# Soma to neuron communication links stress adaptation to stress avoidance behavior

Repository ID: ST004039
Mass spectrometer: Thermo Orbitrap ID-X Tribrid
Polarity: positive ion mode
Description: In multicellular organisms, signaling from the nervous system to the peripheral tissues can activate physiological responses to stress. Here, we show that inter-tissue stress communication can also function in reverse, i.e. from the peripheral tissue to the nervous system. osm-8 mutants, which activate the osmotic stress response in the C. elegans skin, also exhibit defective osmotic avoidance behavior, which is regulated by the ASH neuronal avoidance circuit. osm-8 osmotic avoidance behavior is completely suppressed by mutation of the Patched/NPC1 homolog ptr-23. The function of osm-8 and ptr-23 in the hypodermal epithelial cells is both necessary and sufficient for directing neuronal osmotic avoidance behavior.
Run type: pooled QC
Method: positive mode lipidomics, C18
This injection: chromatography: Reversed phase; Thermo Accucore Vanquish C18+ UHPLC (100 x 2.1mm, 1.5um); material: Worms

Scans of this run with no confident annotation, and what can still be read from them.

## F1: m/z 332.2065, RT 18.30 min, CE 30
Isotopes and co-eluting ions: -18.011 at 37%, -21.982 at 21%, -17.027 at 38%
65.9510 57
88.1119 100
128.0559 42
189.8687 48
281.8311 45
Best ion formula, uncertain: C16H30NO6+. This ion alone may not settle the call. Much of the strong signal is not assigned to this ion.

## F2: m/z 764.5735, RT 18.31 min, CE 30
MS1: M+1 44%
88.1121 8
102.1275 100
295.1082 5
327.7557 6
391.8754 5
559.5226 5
Small ions: 102.1275 C6H16N+, 88.1121 C5H14N+.

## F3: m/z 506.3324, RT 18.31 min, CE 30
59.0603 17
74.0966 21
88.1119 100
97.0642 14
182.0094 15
Small ions: 97.0642 C6H9O+, 88.1119 C5H14N+, 74.0966 C4H12N+, 59.0603 C2H7N2+. The spectrum may be mixed.

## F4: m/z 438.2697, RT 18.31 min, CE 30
89.0596 97 C4H9O2+
133.0858 100 C6H13O3+
209.8614 32
239.1492 58 C10H23O6+
Best ion formula, uncertain: C20H40NO9+. This ion alone may not settle the call. Confidence 0.65. The spectrum may be mixed.

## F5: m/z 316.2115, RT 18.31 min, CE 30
88.1120 74 C5H14N+
102.0913 96 C5H12NO+
129.1557 57
316.2107 100 C16H30NO5+ (precursor)
Best ion formula, uncertain: C16H30NO5+. This scan alone may not settle the call. Confidence 0.86. The spectrum may be mixed.

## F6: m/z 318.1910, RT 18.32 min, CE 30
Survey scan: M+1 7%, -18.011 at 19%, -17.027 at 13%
82.0303 52
97.0646 100 C6H9O+
99.0443 74 C5H7O2+
192.0672 56
Best ion formula, uncertain: C15H28NO6+. Confidence 0.54.

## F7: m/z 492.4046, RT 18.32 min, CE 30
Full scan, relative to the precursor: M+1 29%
59.0604 12
88.1117 11 C5H14N+
96.9248 6
102.1273 100 C6H16N+
206.1131 6
231.8691 6
Best ion formula, uncertain: C30H54NO4+. Confidence 0.65.

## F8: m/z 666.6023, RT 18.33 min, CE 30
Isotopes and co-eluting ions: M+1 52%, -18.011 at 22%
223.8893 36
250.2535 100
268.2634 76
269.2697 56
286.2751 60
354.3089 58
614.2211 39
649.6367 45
Best ion formula, uncertain: C41H80NO5+. This scan alone may not settle the call.
